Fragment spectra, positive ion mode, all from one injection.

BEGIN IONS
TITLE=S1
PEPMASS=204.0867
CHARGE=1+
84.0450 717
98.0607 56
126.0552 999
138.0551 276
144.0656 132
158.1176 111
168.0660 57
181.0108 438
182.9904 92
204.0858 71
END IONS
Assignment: [M+H-H2O]+ of C8H15NO6; probably N-acetylglucosamine, CC(=O)NC1C(O)OC(CO)C(O)C1O or a near isomer. Estimated probability 0.73. Observed at 1.5 min.
Structure candidates, most likely first: N-acetylglucosamine, CC(=O)NC1C(O)OC(CO)C(O)C1O as [M+H-H2O]+: 37% | N-Acetyl-D-Mannosamine, CC(=O)NC(C=O)C(O)C(O)C(O)CO as [M+H-H2O]+: 8% | CC1=NC2C(O1)OC(CO)C(O)C2O as [M+H]+: 5% | CC(=O)NC1C(O)C(O)OC(CO)C1O as [M+H-H2O]+: 3% | none of these: 47%
Peak assignments: 84.0450 = C4H6NO+ (loss of C4H8O4) | 98.0607 = C5H8NO+ (loss of C3H6O4) | 126.0552 = C6H8NO2+ (loss of C2H6O3) | 138.0551 = C7H8NO2+ (loss of CH6O3) | 144.0656 = C6H10NO3+ (loss of C2H4O2) | 168.0660 = C8H10NO3+ (loss of 2 H2O) | 204.0858 = C8H14NO5+ (precursor)

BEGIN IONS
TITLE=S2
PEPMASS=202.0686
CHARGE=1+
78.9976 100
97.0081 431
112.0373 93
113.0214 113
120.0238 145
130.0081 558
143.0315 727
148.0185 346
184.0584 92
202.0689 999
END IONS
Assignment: Tentatively Glucosamine, NC1C(O)OC(CO)C(O)C1O (C6H13NO5, [M+Na]+). Observed at 0.6 min.

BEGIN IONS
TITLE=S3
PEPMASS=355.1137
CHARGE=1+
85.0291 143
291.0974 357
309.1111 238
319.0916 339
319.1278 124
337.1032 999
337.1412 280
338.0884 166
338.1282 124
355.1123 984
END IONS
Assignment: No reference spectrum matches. Formula: undetermined. Losses from the precursor: NH3 to 338.0884, H2O to 337.1032. Low-mass fragments fit 85.0291 C4H5O2+. Observed at 1.5 min.

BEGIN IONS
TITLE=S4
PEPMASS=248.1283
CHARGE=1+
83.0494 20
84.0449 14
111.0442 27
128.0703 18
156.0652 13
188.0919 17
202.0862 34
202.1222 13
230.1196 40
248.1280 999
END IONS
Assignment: The ion is C14H18NO3+. Estimated probability 0.96. Observed at 1.6 min.
Peak assignments: 83.0494 = C5H7O+ (loss of C9H11NO2) | 84.0449 = C4H6NO+ (loss of C10H12O2) | 111.0442 = C6H7O2+ (loss of C8H11NO) | 128.0703 = C6H10NO2+ (loss of C8H8O) | 156.0652 = C7H10NO3+ (loss of C7H8) | 202.0862 = C12H12NO2+ (loss of C2H6O) | 248.1280 = C14H18NO3+ (precursor)

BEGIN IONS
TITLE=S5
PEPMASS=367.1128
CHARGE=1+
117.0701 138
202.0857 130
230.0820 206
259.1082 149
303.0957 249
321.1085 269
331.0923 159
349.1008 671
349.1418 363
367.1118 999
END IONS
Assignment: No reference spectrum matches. Formula: undetermined. Losses from the precursor: 2 H2O to 331.0923, CH2O2 to 321.1085. Low-mass fragments fit 117.0701 C9H9+. Observed at 1.7 min.

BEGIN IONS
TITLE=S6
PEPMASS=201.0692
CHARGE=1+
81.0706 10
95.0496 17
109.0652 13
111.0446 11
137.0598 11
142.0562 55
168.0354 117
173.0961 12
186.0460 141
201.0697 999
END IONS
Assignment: Tentative composition C8H13N2O2S+. Estimated probability 0.75. Observed at 1.7 min.
Peak assignments: 81.0706 = C6H9+ (loss of C2H4N2O2S) | 95.0496 = C6H7O+ (loss of C2H6N2OS) | 109.0652 = C7H9O+ (loss of CH4N2OS) | 111.0446 = C6H7O2+ (loss of C2H6N2S) | 137.0598 = C8H9O2+ (loss of H4N2S) | 168.0354 = C7H8N2OS+• | 186.0460 = C7H10N2O2S+• | 201.0697 = C8H13N2O2S+ (precursor)

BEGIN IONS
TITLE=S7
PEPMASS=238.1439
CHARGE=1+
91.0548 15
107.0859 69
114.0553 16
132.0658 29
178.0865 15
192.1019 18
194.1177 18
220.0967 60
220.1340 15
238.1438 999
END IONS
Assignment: Tentative composition C13H20NO3+. Estimated probability 0.88. Observed at 0.9 min.
Peak assignments: 91.0548 = C7H7+ (loss of C6H13NO3) | 107.0859 = C8H11+ (loss of C5H9NO3) | 114.0553 = C5H8NO2+ (loss of C8H12O) | 132.0658 = C5H10NO3+ (loss of C8H10) | 178.0865 = C10H12NO2+ (loss of C3H8O) | 192.1019 = C11H14NO2+ (loss of C2H6O) | 194.1177 = C11H16NO2+ (loss of C2H4O) | 220.1340 = C13H18NO2+ (loss of H2O) | 238.1438 = C13H20NO3+ (precursor)

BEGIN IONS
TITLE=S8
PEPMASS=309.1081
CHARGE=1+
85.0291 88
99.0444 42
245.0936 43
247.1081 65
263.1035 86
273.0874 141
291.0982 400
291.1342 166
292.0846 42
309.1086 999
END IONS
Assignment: Likely formula C14H16N2O6 ([M+H]+, ion C14H17N2O6+). Estimated probability 0.80. Observed at 1.6 min.
Peak assignments: 85.0291 = C4H5O2+ | 99.0444 = C5H7O2+ | 245.0936 = C13H13N2O3+ (loss of CH2O2 + H2O) | 247.1081 = C13H15N2O3+ (loss of CH2O3) | 263.1035 = C13H15N2O4+ (loss of CH2O2) | 273.0874 = C14H13N2O4+ (loss of 2 H2O) | 291.0982 = C14H15N2O5+ (loss of H2O) | 309.1086 = C14H17N2O6+ (precursor)

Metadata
Source given for the study: environmental samples
Acquired on: Q Exactive
Preparation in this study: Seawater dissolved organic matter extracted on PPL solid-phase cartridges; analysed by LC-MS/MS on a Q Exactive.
Extract: PPL solid phase extraction
Material: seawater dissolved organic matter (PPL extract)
Setting: coastal survey (SMART)
Dataset: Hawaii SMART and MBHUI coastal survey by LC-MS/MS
